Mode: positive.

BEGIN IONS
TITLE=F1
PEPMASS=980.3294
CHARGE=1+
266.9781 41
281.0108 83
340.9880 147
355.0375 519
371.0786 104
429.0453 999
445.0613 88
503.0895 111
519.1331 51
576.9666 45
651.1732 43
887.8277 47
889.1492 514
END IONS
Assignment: Reads as siloxane background ion. A better scan would help confirm this. (p = 0.93). RT 1331 s.

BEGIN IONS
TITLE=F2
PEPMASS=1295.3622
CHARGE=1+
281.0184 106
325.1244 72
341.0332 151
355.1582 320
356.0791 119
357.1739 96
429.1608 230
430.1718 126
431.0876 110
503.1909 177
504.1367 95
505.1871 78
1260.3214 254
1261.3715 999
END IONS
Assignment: Losses from the precursor: H2S to 1261.3715, H2O + NH3 to 1260.3214. RT 1360 s.

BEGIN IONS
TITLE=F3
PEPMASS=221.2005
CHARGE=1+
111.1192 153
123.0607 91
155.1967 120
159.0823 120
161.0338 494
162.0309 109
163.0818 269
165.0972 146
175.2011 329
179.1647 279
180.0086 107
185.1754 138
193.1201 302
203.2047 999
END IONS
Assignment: No confident match or formula. RT 1386 s.

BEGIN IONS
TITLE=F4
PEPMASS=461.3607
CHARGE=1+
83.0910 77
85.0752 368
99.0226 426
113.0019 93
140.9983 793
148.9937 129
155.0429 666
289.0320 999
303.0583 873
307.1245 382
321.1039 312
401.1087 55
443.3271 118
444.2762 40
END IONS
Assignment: Ion formula C29H49O4+; adduct and structure open. A better scan would help confirm this. Much of the strong signal is not assigned to this ion. RT 1576 s.

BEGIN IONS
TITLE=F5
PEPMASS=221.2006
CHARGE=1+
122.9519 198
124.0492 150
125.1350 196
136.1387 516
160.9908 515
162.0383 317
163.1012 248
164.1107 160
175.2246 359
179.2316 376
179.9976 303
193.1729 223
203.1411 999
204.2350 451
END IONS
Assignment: No annotation. RT 1662 s.

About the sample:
MS platform: LTQ Velos ETD
Run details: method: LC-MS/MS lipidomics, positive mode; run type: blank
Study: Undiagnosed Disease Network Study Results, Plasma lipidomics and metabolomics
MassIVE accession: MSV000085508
